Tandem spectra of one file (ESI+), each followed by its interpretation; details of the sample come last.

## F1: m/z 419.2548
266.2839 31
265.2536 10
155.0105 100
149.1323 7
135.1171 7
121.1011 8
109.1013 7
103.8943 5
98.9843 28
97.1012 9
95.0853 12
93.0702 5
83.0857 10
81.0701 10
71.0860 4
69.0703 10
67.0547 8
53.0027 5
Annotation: Fragments: 155.0105 C3H8O5P+, 98.9843 H4O4P+, 95.0853 C7H11+. Ion formula C21H40O6P+; adduct and structure open. Likely class: Glycerophospholipids. Confidence 0.95. Observed at 6.4 min.

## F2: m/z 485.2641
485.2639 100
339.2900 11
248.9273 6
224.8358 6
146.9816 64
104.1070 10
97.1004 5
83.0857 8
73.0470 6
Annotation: Ion formula probably C23H43NaO7P+. This ion alone may not settle the call. Confidence 0.77. Observed at 6.4 min.

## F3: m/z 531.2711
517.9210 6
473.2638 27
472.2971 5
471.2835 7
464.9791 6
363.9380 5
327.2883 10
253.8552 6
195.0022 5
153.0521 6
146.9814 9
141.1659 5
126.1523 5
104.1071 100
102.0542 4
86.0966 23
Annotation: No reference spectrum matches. No formula scored well. Small ions: 104.1071 C5H14NO+, 86.0966 C5H12N+. Commonly read as 104.1071 (choline), 86.0966 (leucine or isoleucine immonium), though other structures fit. Observed at 6.5 min.

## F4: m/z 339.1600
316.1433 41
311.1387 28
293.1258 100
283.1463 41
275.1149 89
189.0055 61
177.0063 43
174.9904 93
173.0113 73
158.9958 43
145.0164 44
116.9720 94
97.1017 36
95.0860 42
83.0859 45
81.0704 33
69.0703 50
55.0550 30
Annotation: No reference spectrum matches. No formula scored well. Small ions: 97.1017 C7H13+, 95.0860 C7H11+, 83.0859 C6H11+, 81.0704 C6H9+, 69.0703 C5H9+. Observed at 6.8 min.

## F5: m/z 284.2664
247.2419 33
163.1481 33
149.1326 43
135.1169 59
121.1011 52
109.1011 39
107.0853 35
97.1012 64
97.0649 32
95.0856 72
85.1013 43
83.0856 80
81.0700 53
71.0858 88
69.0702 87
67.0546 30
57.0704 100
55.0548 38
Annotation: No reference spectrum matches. No formula scored well. Small ions: 83.0856 C6H11+, 81.0700 C6H9+, 71.0858 C5H11+, 69.0702 C5H9+, 57.0704 C4H9+. Observed at 7.8 min.

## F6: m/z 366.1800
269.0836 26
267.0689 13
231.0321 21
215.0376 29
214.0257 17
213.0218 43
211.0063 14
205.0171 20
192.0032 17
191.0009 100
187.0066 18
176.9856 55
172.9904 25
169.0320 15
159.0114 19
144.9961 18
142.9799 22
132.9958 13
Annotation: Likely calcium adduct ion: CaC14H32NO7+. Confidence 0.66. Observed at 8.1 min.

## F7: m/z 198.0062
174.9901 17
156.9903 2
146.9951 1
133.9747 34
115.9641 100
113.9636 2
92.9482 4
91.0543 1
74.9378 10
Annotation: Reads as inorganic or metal-containing ion. Confidence 0.80. Observed at 8.2 min.

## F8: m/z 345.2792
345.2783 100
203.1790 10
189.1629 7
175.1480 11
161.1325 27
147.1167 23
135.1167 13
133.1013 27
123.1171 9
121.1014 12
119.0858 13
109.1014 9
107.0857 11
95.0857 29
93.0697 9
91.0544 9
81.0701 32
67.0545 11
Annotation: Peaks explained: 95.0857 C7H11+, 81.0701 C6H9+. A weak lead: FA 22:4;O methyl ester, C23H38O3, [M+H-H2O]+. Confidence 0.57. Observed at 8.8 min.

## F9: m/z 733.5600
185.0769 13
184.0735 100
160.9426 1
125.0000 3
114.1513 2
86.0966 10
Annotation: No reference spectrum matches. Tentative formulas, best first: C38H78N4O7P+ (score 0.23, explains 88%). Small ions: 86.0966 C5H12N+. Observed at 9.0 min.

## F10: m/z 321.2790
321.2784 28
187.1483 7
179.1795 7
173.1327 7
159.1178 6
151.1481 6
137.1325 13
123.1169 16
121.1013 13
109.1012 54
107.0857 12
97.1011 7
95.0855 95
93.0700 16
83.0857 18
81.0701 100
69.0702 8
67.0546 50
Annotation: Main product ions: 109.1012 C8H13+, 95.0855 C7H11+, 81.0701 C6H9+. A weak lead: FA 20:2;O methyl ester, C21H38O3, [M+H-H2O]+. Confidence 0.84. Observed at 9.0 min.

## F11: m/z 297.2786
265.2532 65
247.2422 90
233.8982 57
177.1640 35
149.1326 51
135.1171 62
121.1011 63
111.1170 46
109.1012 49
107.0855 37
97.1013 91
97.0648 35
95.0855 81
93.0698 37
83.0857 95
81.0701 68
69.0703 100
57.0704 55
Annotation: Peaks explained: 83.0857 C6H11+, 69.0703 C5H9+. A weak lead: FA 18:1 methyl ester, C19H36O2, [M+H]+. Confidence 0.64. Observed at 9.2 min.

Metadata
Organism: Mus musculus
Mass spectrometer: Q Exactive
Preparation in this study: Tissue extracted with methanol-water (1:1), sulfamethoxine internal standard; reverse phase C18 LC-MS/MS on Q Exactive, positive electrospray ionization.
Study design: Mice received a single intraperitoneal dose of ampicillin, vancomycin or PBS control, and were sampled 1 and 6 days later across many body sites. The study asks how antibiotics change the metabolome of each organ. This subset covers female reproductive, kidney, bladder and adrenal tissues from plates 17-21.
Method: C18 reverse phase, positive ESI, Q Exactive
Material: vagina
Extract: methanol-water (1:1)
Sex: female
Project: ABX 3D Mouse Plates 17-21
